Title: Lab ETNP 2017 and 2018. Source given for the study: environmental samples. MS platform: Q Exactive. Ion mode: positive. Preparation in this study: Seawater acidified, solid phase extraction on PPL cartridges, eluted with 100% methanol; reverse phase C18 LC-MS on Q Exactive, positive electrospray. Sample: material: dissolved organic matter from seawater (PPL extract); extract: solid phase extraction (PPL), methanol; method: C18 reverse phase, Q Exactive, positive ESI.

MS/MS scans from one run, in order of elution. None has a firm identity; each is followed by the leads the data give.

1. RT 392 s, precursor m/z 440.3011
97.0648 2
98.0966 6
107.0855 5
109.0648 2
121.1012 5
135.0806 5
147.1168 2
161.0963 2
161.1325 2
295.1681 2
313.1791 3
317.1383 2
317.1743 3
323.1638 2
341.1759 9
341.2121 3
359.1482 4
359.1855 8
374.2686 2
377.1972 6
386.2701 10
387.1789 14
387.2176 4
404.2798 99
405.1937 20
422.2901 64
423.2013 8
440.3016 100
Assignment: C24H42NO6+; most likely C24H41NO6 as [M+H]+. No structure assigned. Confidence 0.75.
Peaks:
  m/z 440.3016 C24H42NO6+ precursor
  m/z 422.2901 C24H40NO5+ loss of H2O
  m/z 404.2798 C24H38NO4+ loss of 2 H2O
  m/z 386.2701 C24H36NO3+ loss of 3 H2O
  m/z 135.0806 C9H11O+
  m/z 121.1012 C9H13+
  m/z 107.0855 C8H11+
  m/z 98.0966 C6H12N+

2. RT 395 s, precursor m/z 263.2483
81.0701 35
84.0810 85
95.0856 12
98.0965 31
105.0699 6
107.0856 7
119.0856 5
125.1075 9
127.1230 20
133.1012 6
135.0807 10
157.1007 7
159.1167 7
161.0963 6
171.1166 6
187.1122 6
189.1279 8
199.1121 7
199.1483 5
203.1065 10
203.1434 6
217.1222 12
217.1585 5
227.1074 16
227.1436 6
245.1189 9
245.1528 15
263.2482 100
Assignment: Fragments with one fitting formula: 133.1012 C10H13+, 127.1230 C7H15N2+, 125.1075 C7H13N2+, 119.0856 C9H11+, 107.0856 C8H11+, 105.0699 C8H9+, 98.0965 C6H12N+, 95.0856 C7H11+, 84.0810 C5H10N+, 81.0701 C6H9+. Often a marker: 84.0810 (lysine or pipecolate immonium); isomers are possible. Candidate ion formulas, none certain: C17H31N2+ 0.32. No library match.

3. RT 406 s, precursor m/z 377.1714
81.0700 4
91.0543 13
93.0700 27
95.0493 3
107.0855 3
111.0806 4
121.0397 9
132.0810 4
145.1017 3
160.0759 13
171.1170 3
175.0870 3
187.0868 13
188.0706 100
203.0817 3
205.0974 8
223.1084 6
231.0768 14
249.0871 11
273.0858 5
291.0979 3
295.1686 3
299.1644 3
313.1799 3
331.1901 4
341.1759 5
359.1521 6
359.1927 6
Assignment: Best ion formula, uncertain: C19H25N2O6+. Class: Carboxylic acids and derivatives. Confidence 0.80.
Peaks:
  m/z 273.0858 C14H13N2O4+ loss of C5H12O2
  m/z 249.0871 C12H13N2O4+ loss of C7H12O2
  m/z 231.0768 C12H11N2O3+ loss of C7H14O3
  m/z 223.1084 C11H15N2O3+ loss of C8H10O3
  m/z 205.0974 C11H13N2O2+ loss of C8H12O4
  m/z 188.0706 C11H10NO2+ loss of C8H15NO4
  m/z 187.0868 C11H11N2O+ loss of C8H14O5
  m/z 160.0759 C10H10NO+
  m/z 121.0397 C6H5N2O+
  m/z 111.0806 C7H11O+
  m/z 93.0700 C7H9+
  m/z 91.0543 C7H7+
  m/z 81.0700 C6H9+

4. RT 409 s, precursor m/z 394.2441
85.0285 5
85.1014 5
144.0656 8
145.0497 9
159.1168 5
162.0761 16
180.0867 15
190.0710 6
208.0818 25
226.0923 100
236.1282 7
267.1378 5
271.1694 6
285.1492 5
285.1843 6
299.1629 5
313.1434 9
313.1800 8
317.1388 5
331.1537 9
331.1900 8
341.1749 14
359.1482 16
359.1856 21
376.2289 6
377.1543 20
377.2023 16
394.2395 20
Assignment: Fragments with one fitting formula: 159.1168 C12H15+, 145.0497 C6H9O4+, 144.0656 C6H10NO3+, 85.1014 C6H13+, 85.0285 C4H5O2+. Candidate ion formulas, none certain: C18H36NO8+ 0.14. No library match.

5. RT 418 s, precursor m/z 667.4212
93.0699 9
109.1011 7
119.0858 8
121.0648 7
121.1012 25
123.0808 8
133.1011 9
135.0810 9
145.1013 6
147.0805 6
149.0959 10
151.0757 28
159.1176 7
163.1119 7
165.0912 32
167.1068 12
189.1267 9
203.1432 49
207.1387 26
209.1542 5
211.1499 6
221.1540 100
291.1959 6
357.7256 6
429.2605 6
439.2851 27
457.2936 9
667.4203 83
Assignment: Best ion formula, uncertain: C40H59O8+. Confidence 0.79.
Peaks:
  m/z 667.4203 C40H59O8+ precursor
  m/z 457.2936 C28H41O5+
  m/z 439.2851 C28H39O4+
  m/z 291.1959 C18H27O3+
  m/z 221.1540 C14H21O2+
  m/z 209.1542 C13H21O2+
  m/z 207.1387 C13H19O2+
  m/z 203.1432 C14H19O+
  m/z 189.1267 C13H17O+
  m/z 167.1068 C10H15O2+
  m/z 165.0912 C10H13O2+
  m/z 163.1119 C11H15O+
  m/z 159.1176 C12H15+
  m/z 151.0757 C9H11O2+
  m/z 149.0959 C10H13O+
  m/z 147.0805 C10H11O+
  m/z 145.1013 C11H13+
  m/z 135.0810 C9H11O+
  m/z 133.1011 C10H13+
  m/z 123.0808 C8H11O+
  m/z 121.1012 C9H13+
  m/z 121.0648 C8H9O+
  m/z 119.0858 C9H11+
  m/z 109.1011 C8H13+
  m/z 93.0699 C7H9+

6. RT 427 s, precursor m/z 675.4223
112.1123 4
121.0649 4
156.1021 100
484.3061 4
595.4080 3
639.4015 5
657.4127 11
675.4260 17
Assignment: Losses from the precursor: H2O to 657.4127. Candidate ion formulas, none certain: C37H59N2O9+ 0.60. If right, neutral C37H58N2O9, [M+H]+. Under C37H59N2O9+: peaks explained: 657.4127 C37H57N2O8+, 639.4015 C37H55N2O7+, 484.3061 C29H42NO5+, 156.1021 C8H14NO2+. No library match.

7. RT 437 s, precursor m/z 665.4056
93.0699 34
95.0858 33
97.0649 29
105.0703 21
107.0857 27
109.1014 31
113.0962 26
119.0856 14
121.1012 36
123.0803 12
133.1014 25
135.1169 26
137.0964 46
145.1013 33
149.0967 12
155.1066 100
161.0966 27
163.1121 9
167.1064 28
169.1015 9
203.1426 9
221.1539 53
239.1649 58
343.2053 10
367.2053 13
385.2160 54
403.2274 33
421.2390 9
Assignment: Best ion formula, uncertain: C40H57O8+. Confidence 0.64.
Peaks:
  m/z 421.2390 C27H33O4+
  m/z 403.2274 C27H31O3+
  m/z 385.2160 C27H29O2+
  m/z 343.2053 C25H27O+
  m/z 239.1649 C14H23O3+
  m/z 221.1539 C14H21O2+
  m/z 203.1426 C14H19O+
  m/z 169.1015 C13H13+
  m/z 167.1064 C10H15O2+
  m/z 163.1121 C11H15O+
  m/z 161.0966 C11H13O+
  m/z 155.1066 C9H15O2+
  m/z 149.0967 C10H13O+
  m/z 145.1013 C11H13+
  m/z 137.0964 C9H13O+
  m/z 135.1169 C10H15+
  m/z 133.1014 C10H13+
  m/z 123.0803 C8H11O+
  m/z 121.1012 C9H13+
  m/z 119.0856 C9H11+
  m/z 113.0962 C7H13O+
  m/z 109.1014 C8H13+
  m/z 107.0857 C8H11+
  m/z 105.0703 C8H9+
  m/z 97.0649 C6H9O+
  m/z 95.0858 C7H11+
  m/z 93.0699 C7H9+

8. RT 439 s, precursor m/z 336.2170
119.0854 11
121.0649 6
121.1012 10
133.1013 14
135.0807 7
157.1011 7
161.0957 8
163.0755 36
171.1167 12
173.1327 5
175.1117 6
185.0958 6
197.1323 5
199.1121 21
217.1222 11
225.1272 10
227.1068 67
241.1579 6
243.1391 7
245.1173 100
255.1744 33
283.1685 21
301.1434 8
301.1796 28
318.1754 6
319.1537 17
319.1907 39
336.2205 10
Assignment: C19H30NO4+; most likely C19H26O4 as [M+NH4]+. No structure assigned. Confidence 0.98.
Peaks:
  m/z 336.2205 C19H30NO4+ precursor
  m/z 319.1907 C19H27O4+ loss of NH3
  m/z 301.1796 C19H25O3+ loss of H2O + NH3
  m/z 283.1685 C19H23O2+ loss of 2 H2O + NH3
  m/z 255.1744 C18H23O+ loss of CH7NO3
  m/z 243.1391 C16H19O2+ loss of C3H11NO2
  m/z 241.1579 C17H21O+ loss of C2H9NO3
  m/z 225.1272 C16H17O+ loss of C3H13NO3
  m/z 217.1222 C14H17O2+ loss of C5H13NO2
  m/z 175.1117 C12H15O+ loss of C7H15NO3
  m/z 173.1327 C13H17+ loss of C6H13NO4
  m/z 171.1167 C13H15+ loss of C6H15NO4
  m/z 163.0755 C10H11O2+ loss of C9H19NO2
  m/z 161.0957 C11H13O+ loss of C8H17NO3
  m/z 157.1011 C12H13+ loss of C7H17NO4
  m/z 135.0807 C9H11O+
  m/z 133.1013 C10H13+
  m/z 121.1012 C9H13+
  m/z 121.0649 C8H9O+
  m/z 119.0854 C9H11+

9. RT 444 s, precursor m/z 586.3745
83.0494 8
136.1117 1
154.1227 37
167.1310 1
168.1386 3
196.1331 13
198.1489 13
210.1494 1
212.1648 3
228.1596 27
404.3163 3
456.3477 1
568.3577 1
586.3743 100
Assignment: Candidate ion formulas, none certain: C34H52NO7+ 0.82. Under C34H52NO7+: main product ions: 404.3163 C25H42NO3+, 228.1596 C12H22NO3+, 212.1648 C12H22NO2+, 198.1489 C11H20NO2+, 196.1331 C11H18NO2+, 168.1386 C10H18NO+, 154.1227 C9H16NO+, 83.0494 C5H7O+. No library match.

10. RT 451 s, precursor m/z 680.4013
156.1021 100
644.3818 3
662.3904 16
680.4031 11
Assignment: Best ion formula, uncertain: C36H58NO11+. Confidence 0.61.
Peaks:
  m/z 680.4031 C36H58NO11+ precursor
  m/z 662.3904 C36H56NO10+ loss of H2O
  m/z 156.1021 C8H14NO2+

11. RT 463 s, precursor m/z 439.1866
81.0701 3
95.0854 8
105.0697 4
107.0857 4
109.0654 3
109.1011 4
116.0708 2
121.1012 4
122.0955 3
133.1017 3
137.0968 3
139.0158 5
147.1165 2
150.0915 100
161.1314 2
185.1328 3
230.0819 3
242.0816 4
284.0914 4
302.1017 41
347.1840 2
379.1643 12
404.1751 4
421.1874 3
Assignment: Best ion formula, uncertain: C24H27N2O6+. Confidence 0.75.
Peaks:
  m/z 379.1643 C22H23N2O4+ loss of C2H4O2
  m/z 302.1017 C16H16NO5+ loss of C8H11NO
  m/z 284.0914 C16H14NO4+ loss of C8H13NO2
  m/z 150.0915 C9H12NO+
  m/z 121.1012 C9H13+
  m/z 95.0854 C7H11+

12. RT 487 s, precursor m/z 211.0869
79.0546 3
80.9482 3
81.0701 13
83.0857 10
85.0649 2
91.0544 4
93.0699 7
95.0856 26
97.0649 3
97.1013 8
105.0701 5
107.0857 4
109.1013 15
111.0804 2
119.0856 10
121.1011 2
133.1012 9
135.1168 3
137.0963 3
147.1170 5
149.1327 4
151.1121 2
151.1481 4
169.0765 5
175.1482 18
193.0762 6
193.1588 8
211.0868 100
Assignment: Ion formula C13H11N2O+; adduct and structure open.

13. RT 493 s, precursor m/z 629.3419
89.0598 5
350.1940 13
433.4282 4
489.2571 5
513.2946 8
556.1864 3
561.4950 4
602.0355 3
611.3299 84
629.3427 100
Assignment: Losses from the precursor: H2O to 611.3299. Fragments with one fitting formula: 89.0598 C4H9O2+. No formula scored well. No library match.

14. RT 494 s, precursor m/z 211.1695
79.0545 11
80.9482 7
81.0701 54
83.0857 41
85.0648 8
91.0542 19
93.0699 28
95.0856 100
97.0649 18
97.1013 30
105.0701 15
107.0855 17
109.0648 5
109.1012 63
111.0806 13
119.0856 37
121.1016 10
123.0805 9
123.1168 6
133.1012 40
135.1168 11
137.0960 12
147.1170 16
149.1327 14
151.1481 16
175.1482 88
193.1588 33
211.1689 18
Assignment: Likely the lipid FA 13:1;O (C13H24O3, [M+H-H2O]+). Confidence 0.72.
Peaks:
  m/z 211.1689 C13H23O2+ precursor
  m/z 193.1588 C13H21O+ loss of H2O
  m/z 175.1482 C13H19+ loss of 2 H2O
  m/z 151.1481 C11H19+ loss of C2H4O2
  m/z 149.1327 C11H17+ loss of C2H6O2
  m/z 147.1170 C11H15+ loss of C2H8O2
  m/z 137.0960 C9H13O+ loss of C4H10O
  m/z 135.1168 C10H15+ loss of C3H8O2
  m/z 133.1012 C10H13+ loss of C3H10O2
  m/z 123.1168 C9H15+ loss of C4H8O2
  m/z 123.0805 C8H11O+ loss of C5H12O
  m/z 121.1016 C9H13+ loss of C4H10O2
  m/z 111.0806 C7H11O+ loss of C6H12O
  m/z 109.1012 C8H13+ loss of C5H10O2
  m/z 109.0648 C7H9O+ loss of C6H14O
  m/z 107.0855 C8H11+ loss of C5H12O2
  m/z 105.0701 C8H9+ loss of C5H14O2
  m/z 97.1013 C7H13+ loss of C6H10O2
  m/z 97.0649 C6H9O+ loss of C7H14O
  m/z 95.0856 C7H11+ loss of C6H12O2
  m/z 93.0699 C7H9+ loss of C6H14O2
  m/z 91.0542 C7H7+ loss of C6H16O2
  m/z 85.0648 C5H9O+ loss of C8H14O
  m/z 83.0857 C6H11+ loss of C7H12O2
  m/z 81.0701 C6H9+ loss of C7H14O2
  m/z 79.0545 C6H7+ loss of C7H16O2

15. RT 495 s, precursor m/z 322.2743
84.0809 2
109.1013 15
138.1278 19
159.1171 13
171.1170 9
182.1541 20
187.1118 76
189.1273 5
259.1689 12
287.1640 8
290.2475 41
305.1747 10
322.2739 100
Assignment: C20H36NO2+; most likely C20H35NO2 as [M+H]+. No structure assigned. Confidence 0.77.
Peaks:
  m/z 322.2739 C20H36NO2+ precursor
  m/z 290.2475 C19H32NO+ loss of CH4O
  m/z 182.1541 C11H20NO+ loss of C9H16O
  m/z 171.1170 C13H15+ loss of C7H21NO2
  m/z 159.1171 C12H15+ loss of C8H21NO2
  m/z 138.1278 C9H16N+ loss of C11H20O2
  m/z 109.1013 C8H13+
